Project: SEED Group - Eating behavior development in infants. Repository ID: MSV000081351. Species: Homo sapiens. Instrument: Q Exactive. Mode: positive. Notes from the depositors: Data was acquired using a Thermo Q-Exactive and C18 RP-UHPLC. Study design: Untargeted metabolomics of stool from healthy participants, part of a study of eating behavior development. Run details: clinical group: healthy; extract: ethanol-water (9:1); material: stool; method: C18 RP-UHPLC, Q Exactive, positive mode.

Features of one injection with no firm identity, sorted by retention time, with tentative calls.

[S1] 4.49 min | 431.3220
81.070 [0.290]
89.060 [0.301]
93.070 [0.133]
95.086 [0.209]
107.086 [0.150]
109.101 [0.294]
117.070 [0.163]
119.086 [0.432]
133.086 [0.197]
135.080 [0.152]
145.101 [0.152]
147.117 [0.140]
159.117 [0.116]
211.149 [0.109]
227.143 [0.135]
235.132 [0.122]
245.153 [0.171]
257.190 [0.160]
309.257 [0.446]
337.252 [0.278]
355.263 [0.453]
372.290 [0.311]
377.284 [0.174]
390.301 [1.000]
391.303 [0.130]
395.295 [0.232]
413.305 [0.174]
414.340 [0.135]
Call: By mass alone: 159.117 C12H15+, 147.117 C11H15+, 145.101 C11H13+, 135.080 C9H11O+, 119.086 C9H11+, 117.070 C9H9+, 109.101 C8H13+, 107.086 C8H11+, 95.086 C7H11+, 93.070 C7H9+, 89.060 C4H9O2+, 81.070 C6H9+. Commonly read as 89.060 (polyethylene glycol unit), though other structures fit.

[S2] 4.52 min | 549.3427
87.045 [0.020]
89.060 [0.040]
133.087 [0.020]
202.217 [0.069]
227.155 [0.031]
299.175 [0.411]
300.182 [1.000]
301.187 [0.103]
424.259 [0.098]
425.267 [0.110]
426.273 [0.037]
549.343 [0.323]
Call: Tentative formulas, best first: C32H45N4O4+ (90% of fragment height).

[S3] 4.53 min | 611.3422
87.044 [0.025]
89.060 [0.104]
108.081 [0.146] "C7H10N+"
126.091 [0.048] "C7H12NO+"
133.086 [0.059]
150.091 [0.332] "C9H12NO+"
168.102 [1.000] "C9H14NO2+"
169.105 [0.035]
233.165 [0.027]
275.175 [0.199] "C16H23N2O2+"
293.185 [0.516] "C16H25N2O3+"
294.189 [0.041]
303.170 [0.031]
Call: Ion formula probably C33H47N4O7+. Likely class: Tetrapyrroles and derivatives.

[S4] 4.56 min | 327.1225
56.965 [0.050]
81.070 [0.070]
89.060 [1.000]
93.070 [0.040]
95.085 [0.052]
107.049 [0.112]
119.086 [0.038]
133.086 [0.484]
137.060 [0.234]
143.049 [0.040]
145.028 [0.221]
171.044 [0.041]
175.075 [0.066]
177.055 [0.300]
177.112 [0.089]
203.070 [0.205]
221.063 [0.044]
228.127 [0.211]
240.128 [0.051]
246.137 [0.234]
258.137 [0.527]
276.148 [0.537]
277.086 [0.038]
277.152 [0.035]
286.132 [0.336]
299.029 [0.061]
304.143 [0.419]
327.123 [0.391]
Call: Likely formula C19H18O5 ([M+H]+, ion C19H19O5+).

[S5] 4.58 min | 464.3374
67.054 [0.081] "C5H7+"
69.034 [0.080] "C4H5O+"
81.070 [0.389] "C6H9+"
93.070 [0.139] "C7H9+"
95.085 [0.268] "C7H11+"
107.086 [0.144] "C8H11+"
109.101 [0.450] "C8H13+"
119.086 [0.359] "C9H11+"
121.101 [0.100] "C9H13+"
123.117 [0.079] "C9H15+"
147.117 [0.091] "C11H15+"
161.133 [0.081] "C12H17+"
175.148 [0.128] "C13H19+"
227.144 [0.120] "C16H19O+"
245.154 [0.227] "C16H21O2+"
255.174 [0.213] "C18H23O+"
267.174 [0.094]
271.169 [0.214]
273.185 [0.237] "C18H25O2+"
285.184 [0.185]
355.227 [0.172]
375.270 [0.113] "C27H35O+"
393.279 [0.395] "C27H37O2+"
411.290 [1.000] "C27H39O3+"
412.293 [0.153]
429.300 [0.685] "C27H41O4+"
430.306 [0.100]
447.306 [0.208]
Call: Likely formula C27H42O5 ([M+NH4]+, ion C27H46NO5+).

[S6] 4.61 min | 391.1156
57.070 [0.120] "C4H9+"
67.055 [0.029]
71.086 [0.161] "C5H11+"
81.070 [0.060] "C6H9+"
83.086 [0.031]
93.070 [0.047] "C7H9+"
95.086 [0.050] "C7H11+"
107.086 [0.046] "C8H11+"
109.101 [0.039]
119.086 [0.046] "C9H11+"
121.101 [0.034]
123.117 [0.035]
126.091 [0.029]
133.101 [0.093]
135.117 [0.029]
145.101 [0.071] "C11H13+"
147.117 [0.087] "C11H15+"
149.023 [1.000] "C8H5O3+"
149.133 [0.029]
167.034 [0.085] "C8H7O4+"
175.112 [0.044] "C12H15O+"
193.122 [0.072]
309.257 [0.135]
337.253 [0.035]
354.251 [0.042]
355.263 [0.129]
373.274 [0.031]
391.115 [0.507] "precursor"
Call: Likely formula C21H20O6 ([M+Na]+, ion C21H20NaO6+).

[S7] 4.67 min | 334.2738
56.965 [0.013]
58.066 [0.138] "C3H8N+"
81.070 [0.011]
91.054 [0.455] "C7H7+"
92.058 [0.014]
93.070 [0.012]
95.085 [0.015]
109.101 [0.013]
224.036 [0.013]
227.200 [0.012]
242.046 [0.034]
242.211 [0.241] "C14H28NO2+"
243.215 [0.023]
267.127 [0.015]
271.121 [0.013]
285.137 [0.094]
286.140 [0.009]
303.148 [0.061]
311.116 [0.049]
329.126 [0.097]
330.130 [0.016]
334.274 [1.000] "precursor"
Call: Likely formula C21H36NO2 ([M]+, ion C21H36NO2+). This scan alone may not settle the call.
Structure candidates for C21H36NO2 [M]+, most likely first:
  C[N+](C)(CCCCCCCCCCCC(=O)O)Cc1ccccc1 (in silico), p=20%
  other, p=80%

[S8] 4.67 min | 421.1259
55.055 [0.028] "C4H7+"
57.070 [0.028] "C4H9+"
67.055 [0.028] "C5H7+"
69.070 [0.034] "C5H9+"
81.070 [0.087] "C6H9+"
83.086 [0.035] "C6H11+"
89.060 [0.039] "C4H9O2+"
93.070 [0.042] "C7H9+"
95.086 [0.088] "C7H11+"
105.070 [0.040] "C8H9+"
107.085 [0.079] "C8H11+"
109.101 [0.030] "C8H13+"
121.101 [0.028] "C9H13+"
123.117 [0.033] "C9H15+"
135.117 [0.028] "C10H15+"
145.101 [0.040] "C11H13+"
149.132 [0.027] "C11H17+"
163.112 [0.042] "C11H15O+"
227.201 [0.172]
244.071 [0.042] "C12H13NaO4+•"
274.081 [0.037] "C13H15NaO5+•"
361.162 [0.107]
375.116 [0.071]
397.139 [0.036]
399.150 [0.146]
415.146 [0.109]
417.162 [0.074]
421.126 [1.000] "precursor"
Call: Ion formula probably C22H22NaO7+.

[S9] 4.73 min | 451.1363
67.055 [0.063] "C5H7+"
71.049 [0.029] "C4H7O+"
81.070 [0.072] "C6H9+"
85.065 [0.330] "C5H9O+"
89.060 [0.032] "C4H9O2+"
93.070 [0.048] "C7H9+"
95.086 [0.087] "C7H11+"
105.070 [0.037] "C8H9+"
107.086 [0.038] "C8H11+"
109.101 [0.112] "C8H13+"
119.086 [0.045] "C9H11+"
121.101 [0.032] "C9H13+"
133.101 [0.059]
143.107 [0.033] "C8H15O2+"
145.101 [0.031] "C11H13+"
149.133 [0.030] "C11H17+"
159.117 [0.039] "C12H15+"
175.148 [0.041] "C13H19+"
193.159 [0.048]
200.045 [0.046] "C10H9NaO3+•"
213.164 [0.043] "C16H21+"
273.072 [0.051] "C13H14NaO5+"
274.081 [0.147] "C13H15NaO5+•"
391.210 [0.031]
397.312 [0.090]
415.322 [0.074]
433.312 [0.033]
451.136 [1.000] "precursor"
Call: Ion formula probably C23H24NaO8+.

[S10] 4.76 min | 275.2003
55.055 [0.166] "C4H7+"
56.965 [0.166]
67.055 [0.183] "C5H7+"
69.070 [0.186] "C5H9+"
79.054 [0.105] "C6H7+"
81.070 [0.258] "C6H9+"
83.086 [0.099] "C6H11+"
84.960 [0.092]
91.054 [0.191] "C7H7+"
93.070 [0.134] "C7H9+"
95.086 [0.209] "C7H11+"
105.070 [0.312] "C8H9+"
107.086 [0.119] "C8H11+"
109.101 [0.126] "C8H13+"
119.086 [0.287] "C9H11+"
121.101 [0.100] "C9H13+"
131.086 [0.098] "C10H11+"
133.101 [0.364]
145.101 [0.158] "C11H13+"
147.117 [0.243] "C11H15+"
149.096 [0.083] "C10H13O+"
159.117 [0.149] "C12H15+"
177.055 [0.082]
223.116 [0.131]
234.952 [1.000]
257.190 [0.105] "C18H25O+"
257.968 [0.247]
275.200 [0.736] "precursor"
Call: Ion formula C18H27O2+; adduct and structure open.

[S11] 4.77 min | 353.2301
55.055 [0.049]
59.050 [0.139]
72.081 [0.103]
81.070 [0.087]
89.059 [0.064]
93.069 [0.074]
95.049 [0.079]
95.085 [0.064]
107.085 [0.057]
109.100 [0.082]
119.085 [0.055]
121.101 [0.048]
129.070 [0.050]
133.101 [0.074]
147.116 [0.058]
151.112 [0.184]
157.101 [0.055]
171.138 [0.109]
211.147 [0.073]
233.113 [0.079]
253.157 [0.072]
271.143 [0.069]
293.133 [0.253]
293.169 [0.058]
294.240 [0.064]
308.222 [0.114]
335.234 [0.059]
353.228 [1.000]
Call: By mass alone: 157.101 C12H13+, 151.112 C10H15O+, 129.070 C10H9+, 121.101 C9H13+, 119.085 C9H11+, 107.085 C8H11+, 95.085 C7H11+, 93.069 C7H9+, 89.059 C4H9O2+, 81.070 C6H9+, 72.081 C4H10N+, 59.050 C3H7O+, 55.055 C4H7+. Commonly read as 89.059 (polyethylene glycol unit), though other structures fit.

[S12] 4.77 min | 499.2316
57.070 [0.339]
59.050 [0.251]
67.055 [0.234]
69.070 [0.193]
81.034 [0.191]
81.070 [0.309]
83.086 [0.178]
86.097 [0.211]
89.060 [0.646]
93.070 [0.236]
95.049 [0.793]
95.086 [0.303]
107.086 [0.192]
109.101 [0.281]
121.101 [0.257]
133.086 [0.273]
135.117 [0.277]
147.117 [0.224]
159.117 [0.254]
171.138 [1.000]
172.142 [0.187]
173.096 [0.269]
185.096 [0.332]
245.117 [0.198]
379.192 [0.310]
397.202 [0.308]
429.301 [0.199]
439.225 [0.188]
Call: By mass alone: 171.138 C10H19O2+, 159.117 C12H15+, 147.117 C11H15+, 135.117 C10H15+, 121.101 C9H13+, 109.101 C8H13+, 107.086 C8H11+, 95.086 C7H11+, 95.049 C6H7O+, 93.070 C7H9+, 89.060 C4H9O2+, 86.097 C5H12N+, 83.086 C6H11+, 81.070 C6H9+, 81.034 C5H5O+, 69.070 C5H9+, 67.055 C5H7+, 59.050 C3H7O+, 57.070 C4H9+. Commonly read as 89.060 (polyethylene glycol unit), 86.097 (leucine or isoleucine immonium), though other structures fit.

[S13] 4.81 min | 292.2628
55.055 [0.025] "C4H7+"
56.965 [0.021]
67.055 [0.018] "C5H7+"
69.070 [0.043] "C5H9+"
80.050 [0.201] "C5H6N+"
81.070 [0.033] "C6H9+"
83.086 [0.027] "C6H11+"
84.960 [0.024]
91.054 [0.020] "C7H7+"
93.070 [0.026] "C7H9+"
95.086 [0.030] "C7H11+"
97.101 [0.017] "C7H13+"
105.070 [0.017] "C8H9+"
107.085 [0.026] "C8H11+"
109.101 [0.019] "C8H13+"
119.086 [0.028] "C9H11+"
121.101 [0.018] "C9H13+"
123.117 [0.013] "C9H15+"
131.085 [0.015] "C10H11+"
133.101 [0.018]
145.101 [0.017] "C11H13+"
147.117 [0.021] "C11H15+"
149.096 [0.015] "C10H13O+"
153.128 [0.015] "C10H17O+"
154.130 [0.018]
171.138 [0.021]
275.201 [0.057]
292.263 [1.000] "precursor"
Call: Ion formula probably C19H34NO+.

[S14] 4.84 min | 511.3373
67.055 [0.131] "C5H7+"
69.070 [0.063] "C5H9+"
70.065 [0.098] "C4H8N+"
72.081 [0.072] "C4H10N+"
81.034 [0.060] "C5H5O+"
81.070 [0.177] "C6H9+"
89.060 [0.105]
95.086 [0.085] "C7H11+"
105.070 [0.052] "C8H9+"
107.086 [0.063] "C8H11+"
109.101 [0.098] "C8H13+"
119.086 [0.051] "C9H11+"
123.117 [0.058] "C9H15+"
133.086 [0.055]
150.092 [0.654] "C9H12NO+"
151.076 [0.086] "C9H11O2+"
163.075 [0.053] "C10H11O2+"
165.091 [0.057] "C10H13O2+"
169.122 [0.129] "C10H17O2+"
344.258 [0.113] "C22H34NO2+"
391.209 [0.059]
439.295 [0.559] "C27H39N2O3+"
440.297 [0.088]
451.233 [0.062]
457.306 [1.000] "C27H41N2O4+"
458.310 [0.170]
493.326 [0.075] "C27H45N2O6+"
511.335 [0.242] "precursor"
Call: Ion formula probably C27H47N2O7+.

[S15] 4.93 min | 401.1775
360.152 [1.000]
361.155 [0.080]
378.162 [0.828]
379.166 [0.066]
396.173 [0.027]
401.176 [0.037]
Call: Ion formula probably C17H30NaO9+. Another ion of the same compound would help confirm this. Much of the strong signal is not assigned to this ion.

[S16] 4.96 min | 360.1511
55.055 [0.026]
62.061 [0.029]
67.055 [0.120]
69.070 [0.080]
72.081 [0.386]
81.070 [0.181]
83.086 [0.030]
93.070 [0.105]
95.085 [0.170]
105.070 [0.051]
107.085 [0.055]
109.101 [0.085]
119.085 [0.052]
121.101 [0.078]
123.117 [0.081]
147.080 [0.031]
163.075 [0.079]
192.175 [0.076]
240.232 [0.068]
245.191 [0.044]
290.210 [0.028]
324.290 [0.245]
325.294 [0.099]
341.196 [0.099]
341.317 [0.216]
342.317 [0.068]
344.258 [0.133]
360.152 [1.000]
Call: By mass alone: 123.117 C9H15+, 121.101 C9H13+, 119.085 C9H11+, 109.101 C8H13+, 107.085 C8H11+, 105.070 C8H9+, 95.085 C7H11+, 93.070 C7H9+, 83.086 C6H11+, 81.070 C6H9+, 72.081 C4H10N+, 69.070 C5H9+, 67.055 C5H7+, 62.061 C2H8NO+, 55.055 C4H7+.

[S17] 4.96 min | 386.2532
55.055 [0.075] "C4H7+"
81.070 [0.134] "C6H9+"
87.044 [0.426] "C4H7O2+"
93.070 [0.069] "C7H9+"
95.086 [0.141] "C7H11+"
97.065 [0.100] "C6H9O+"
105.070 [0.066] "C8H9+"
107.086 [0.085] "C8H11+"
109.065 [0.081] "C7H9O+"
110.097 [0.071]
119.086 [0.119] "C9H11+"
121.065 [0.280] "C8H9O+"
121.102 [0.086] "C9H13+"
122.097 [0.086]
128.071 [0.096]
133.102 [0.073]
149.096 [0.171] "C10H13O+"
163.076 [0.099] "C10H11O2+"
177.127 [0.435] "C12H17O+"
207.102 [1.000] "C12H15O3+"
232.928 [0.302]
240.232 [0.123] "C15H30NO+"
250.939 [0.173]
263.164 [0.168]
313.164 [0.132] "C16H25O6+"
351.233 [0.123]
369.243 [0.199]
380.196 [0.113]
Call: [M+NH4]+ of C20H32O6; best candidate, uncertain: Cc1cc(CCC(=O)OCCOCCOCCO)cc(C(C)(C)C)c1O.
Structure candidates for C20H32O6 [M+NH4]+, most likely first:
  Cc1cc(CCC(=O)OCCOCCOCCO)cc(C(C)(C)C)c1O, p=52%
  other, p=48%

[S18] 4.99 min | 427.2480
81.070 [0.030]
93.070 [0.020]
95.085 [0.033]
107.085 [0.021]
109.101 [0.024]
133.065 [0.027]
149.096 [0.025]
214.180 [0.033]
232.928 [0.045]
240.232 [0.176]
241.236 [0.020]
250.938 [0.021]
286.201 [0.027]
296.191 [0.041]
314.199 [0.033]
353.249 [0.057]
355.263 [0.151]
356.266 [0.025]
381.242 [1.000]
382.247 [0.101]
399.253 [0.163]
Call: Losses from the precursor: CO to 399.253, CH2O2 to 381.242.

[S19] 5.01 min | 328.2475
67.055 [0.140] "C5H7+"
69.070 [0.230] "C5H9+"
73.029 [0.124] "C3H5O2+"
79.054 [0.147] "C6H7+"
81.070 [0.272] "C6H9+"
83.086 [0.139] "C6H11+"
89.060 [0.816]
93.070 [0.222] "C7H9+"
95.086 [0.217] "C7H11+"
97.101 [0.198] "C7H13+"
105.070 [0.212] "C8H9+"
107.085 [0.362] "C8H11+"
109.102 [0.129] "C8H13+"
119.085 [0.245] "C9H11+"
121.101 [0.177] "C9H13+"
125.096 [0.211] "C8H13O+"
133.086 [0.364]
133.101 [0.201]
145.101 [0.130] "C11H13+"
147.117 [0.245] "C11H15+"
159.117 [0.124] "C12H15+"
161.133 [0.126] "C12H17+"
185.133 [0.173]
189.112 [0.151] "C9H17O4+"
219.174 [0.125] "C15H23O+"
221.154 [0.210]
257.189 [0.176] "C18H25O+"
275.200 [1.000] "C18H27O2+"
Call: Likely formula C18H30O4 ([M+NH4]+, ion C18H34NO4+).
